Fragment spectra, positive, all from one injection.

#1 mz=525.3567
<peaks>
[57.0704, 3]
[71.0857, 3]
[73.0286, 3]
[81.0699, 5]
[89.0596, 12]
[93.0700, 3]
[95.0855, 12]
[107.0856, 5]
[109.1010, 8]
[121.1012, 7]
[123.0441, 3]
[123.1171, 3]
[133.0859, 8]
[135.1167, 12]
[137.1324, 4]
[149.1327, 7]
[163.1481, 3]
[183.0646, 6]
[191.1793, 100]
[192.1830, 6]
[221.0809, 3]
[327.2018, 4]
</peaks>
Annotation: Best ion formula, uncertain: C33H49O5+. Estimated probability 0.78. Elutes at 303 s.
Peak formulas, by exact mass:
  m/z 81.0699 C6H9+
  m/z 95.0855 C7H11+
  m/z 107.0856 C8H11+
  m/z 109.1010 C8H13+
  m/z 121.1012 C9H13+
  m/z 135.1167 C10H15+
  m/z 137.1324 C10H17+
  m/z 149.1327 C11H17+
  m/z 183.0646 C9H11O4+
  m/z 191.1793 C14H23+

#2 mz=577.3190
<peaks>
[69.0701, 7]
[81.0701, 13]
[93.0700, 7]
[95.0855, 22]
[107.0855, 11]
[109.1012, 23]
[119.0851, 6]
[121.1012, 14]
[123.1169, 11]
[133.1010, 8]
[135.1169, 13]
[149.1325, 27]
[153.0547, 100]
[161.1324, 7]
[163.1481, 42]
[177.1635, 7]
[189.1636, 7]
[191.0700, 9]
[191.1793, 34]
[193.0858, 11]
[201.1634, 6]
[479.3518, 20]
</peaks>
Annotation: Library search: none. Formula candidates: C32H51O5P2+, score 0.40. Fragments with one fitting formula: 163.1481 C12H19+, 161.1324 C12H17+, 153.0547 C8H9O3+, 149.1325 C11H17+, 135.1169 C10H15+, 133.1010 C10H13+, 123.1169 C9H15+, 121.1012 C9H13+, 119.0851 C9H11+, 109.1012 C8H13+, 107.0855 C8H11+, 95.0855 C7H11+, 93.0700 C7H9+, 81.0701 C6H9+, 69.0701 C5H9+. Elutes at 315 s.

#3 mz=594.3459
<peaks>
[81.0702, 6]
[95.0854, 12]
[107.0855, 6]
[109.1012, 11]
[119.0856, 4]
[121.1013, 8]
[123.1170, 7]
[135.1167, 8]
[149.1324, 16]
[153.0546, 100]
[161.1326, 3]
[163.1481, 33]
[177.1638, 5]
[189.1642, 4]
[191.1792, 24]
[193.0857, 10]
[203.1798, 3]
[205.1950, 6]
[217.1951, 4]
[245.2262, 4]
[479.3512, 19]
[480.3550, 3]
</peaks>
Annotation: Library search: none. Formula: undetermined. Fragments with one fitting formula: 163.1481 C12H19+, 153.0546 C8H9O3+, 149.1324 C11H17+, 135.1167 C10H15+, 123.1170 C9H15+, 121.1013 C9H13+, 109.1012 C8H13+, 107.0855 C8H11+, 95.0854 C7H11+, 81.0702 C6H9+. Elutes at 316 s.

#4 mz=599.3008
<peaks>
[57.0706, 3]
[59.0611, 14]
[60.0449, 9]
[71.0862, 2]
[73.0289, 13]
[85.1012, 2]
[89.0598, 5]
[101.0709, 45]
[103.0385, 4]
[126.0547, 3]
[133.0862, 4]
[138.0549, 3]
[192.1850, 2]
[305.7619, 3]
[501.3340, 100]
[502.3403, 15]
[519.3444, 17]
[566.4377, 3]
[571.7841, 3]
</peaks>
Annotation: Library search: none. Formula: undetermined. Precursor loses SO3 to 519.3444. Fragments with one fitting formula: 101.0709 C4H9N2O+, 89.0598 C4H9O2+, 73.0289 C3H5O2+, 60.0449 C2H6NO+, 59.0611 C2H7N2+. Elutes at 321 s.

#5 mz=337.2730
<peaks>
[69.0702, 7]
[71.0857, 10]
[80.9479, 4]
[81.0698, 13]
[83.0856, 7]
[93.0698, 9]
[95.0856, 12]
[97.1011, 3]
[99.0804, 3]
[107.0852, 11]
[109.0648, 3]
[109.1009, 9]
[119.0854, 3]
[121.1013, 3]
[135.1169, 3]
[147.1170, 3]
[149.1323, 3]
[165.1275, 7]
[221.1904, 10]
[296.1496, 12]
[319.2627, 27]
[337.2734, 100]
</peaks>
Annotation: C21H37O3+; most likely C21H36O3 as [M+H]+. No structure assigned. Estimated probability 0.75. Elutes at 340 s.
Possible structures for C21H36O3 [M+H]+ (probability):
  3-Methyl-5-pentyl-2-furanundecanoic acid, CCCCCc1cc(C)c(CCCCCCCCCCC(=O)O)o1, p=10%
  none of these, p=90%
Peak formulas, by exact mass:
  m/z 69.0702 C5H9+
  m/z 71.0857 C5H11+
  m/z 81.0698 C6H9+
  m/z 83.0856 C6H11+
  m/z 93.0698 C7H9+
  m/z 95.0856 C7H11+
  m/z 97.1011 C7H13+
  m/z 99.0804 C6H11O+
  m/z 107.0852 C8H11+
  m/z 109.0648 C7H9O+
  m/z 109.1009 C8H13+
  m/z 119.0854 C9H11+
  m/z 121.1013 C9H13+
  m/z 135.1169 C10H15+
  m/z 147.1170 C11H15+
  m/z 149.1323 C11H17+
  m/z 165.1275 C11H17O+
  m/z 221.1904 C15H25O+
  m/z 319.2627 C21H35O2+ (H2O lost)
  m/z 337.2734 precursor

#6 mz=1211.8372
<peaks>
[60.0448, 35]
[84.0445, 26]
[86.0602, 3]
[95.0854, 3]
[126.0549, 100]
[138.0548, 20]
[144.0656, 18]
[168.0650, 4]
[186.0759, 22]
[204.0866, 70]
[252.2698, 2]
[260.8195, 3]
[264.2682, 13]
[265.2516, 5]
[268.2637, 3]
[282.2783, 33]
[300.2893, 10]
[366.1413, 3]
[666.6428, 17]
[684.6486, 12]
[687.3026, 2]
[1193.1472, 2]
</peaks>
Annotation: [M+H]+ of C62H118N2O20; a weak lead is CCCCCCCCCCCCCCCCCCCCCCC(O)C(=O)NC(COC1OC(CO)C(O)C(OC2OC(CO)C(O)C(O)C2NC(C)=O)C1OC1OC(CO)C(O)C(O)C1O)C(O)C(O)CCCCCCCCCCCCCC or something close to it. Estimated probability 0.52. Elutes at 352 s.
Peak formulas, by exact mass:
  m/z 60.0448 C2H6NO+
  m/z 84.0445 C4H6NO+
  m/z 126.0549 C6H8NO2+
  m/z 138.0548 C7H8NO2+
  m/z 144.0656 C6H10NO3+
  m/z 186.0759 C8H12NO4+
  m/z 204.0866 C8H14NO5+
  m/z 264.2682 C18H34N+
  m/z 265.2516 C18H33O+
  m/z 282.2783 C18H36NO+
  m/z 300.2893 C18H38NO2+

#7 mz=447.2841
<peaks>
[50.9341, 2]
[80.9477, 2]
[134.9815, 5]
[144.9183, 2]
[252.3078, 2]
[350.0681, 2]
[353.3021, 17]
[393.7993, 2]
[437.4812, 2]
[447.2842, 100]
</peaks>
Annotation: Likely the lipid LPA O-18:0 (C21H45O6P, [M+Na]+). This ion alone may not settle the call. Estimated probability 0.74. Elutes at 363 s.
Peak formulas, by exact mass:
  m/z 134.9815 CH5NaO4P+
  m/z 353.3021 C20H42NaO3+ (CH3O3P lost)
  m/z 447.2842 precursor

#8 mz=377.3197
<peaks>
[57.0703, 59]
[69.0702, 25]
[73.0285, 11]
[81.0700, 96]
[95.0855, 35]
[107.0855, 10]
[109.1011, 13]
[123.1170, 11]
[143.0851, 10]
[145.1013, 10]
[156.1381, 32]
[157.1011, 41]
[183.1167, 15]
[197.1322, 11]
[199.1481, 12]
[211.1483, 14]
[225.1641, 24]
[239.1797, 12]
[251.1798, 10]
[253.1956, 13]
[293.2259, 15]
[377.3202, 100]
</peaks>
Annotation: C28H41+; most likely C28H44O2 as [M+H-2H2O]+. No structure assigned. Likely class: Steroids and steroid derivatives. Estimated probability 0.73. Elutes at 378 s.
Peak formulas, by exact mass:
  m/z 57.0703 C4H9+
  m/z 69.0702 C5H9+
  m/z 81.0700 C6H9+
  m/z 95.0855 C7H11+
  m/z 107.0855 C8H11+
  m/z 109.1011 C8H13+
  m/z 123.1170 C9H15+
  m/z 143.0851 C11H11+
  m/z 145.1013 C11H13+
  m/z 157.1011 C12H13+
  m/z 183.1167 C14H15+
  m/z 197.1322 C15H17+
  m/z 199.1481 C15H19+
  m/z 211.1483 C16H19+
  m/z 225.1641 C17H21+
  m/z 239.1797 C18H23+
  m/z 251.1798 C19H23+
  m/z 253.1956 C19H25+
  m/z 293.2259 C22H29+ (C6H12 lost)
  m/z 377.3202 precursor

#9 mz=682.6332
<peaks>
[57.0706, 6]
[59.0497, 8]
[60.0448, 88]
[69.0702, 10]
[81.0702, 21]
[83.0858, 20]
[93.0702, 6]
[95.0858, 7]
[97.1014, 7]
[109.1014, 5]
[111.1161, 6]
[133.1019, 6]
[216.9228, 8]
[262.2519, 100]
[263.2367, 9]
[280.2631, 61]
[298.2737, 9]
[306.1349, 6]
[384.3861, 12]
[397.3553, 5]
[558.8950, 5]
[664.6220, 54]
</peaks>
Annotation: C42H84NO5+; most likely C42H83NO5 as [M+H]+. No structure assigned. Estimated probability 0.95. Elutes at 481 s.
Peak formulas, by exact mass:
  m/z 57.0706 C4H9+
  m/z 59.0497 C3H7O+
  m/z 60.0448 C2H6NO+
  m/z 69.0702 C5H9+
  m/z 81.0702 C6H9+
  m/z 83.0858 C6H11+
  m/z 93.0702 C7H9+
  m/z 95.0858 C7H11+
  m/z 97.1014 C7H13+
  m/z 109.1014 C8H13+
  m/z 111.1161 C8H15+
  m/z 133.1019 C10H13+
  m/z 262.2519 C18H32N+
  m/z 263.2367 C18H31O+
  m/z 280.2631 C18H34NO+
  m/z 298.2737 C18H36NO2+
  m/z 664.6220 C42H82NO4+ (H2O lost)

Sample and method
Source given for the study: environmental samples
MS platform: Q Exactive
Preparation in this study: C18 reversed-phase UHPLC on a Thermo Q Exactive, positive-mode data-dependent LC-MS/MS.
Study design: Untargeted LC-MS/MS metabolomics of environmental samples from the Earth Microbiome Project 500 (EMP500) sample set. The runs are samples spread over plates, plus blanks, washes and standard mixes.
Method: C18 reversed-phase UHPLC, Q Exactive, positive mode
Dataset: EMP 500 Metabolomics
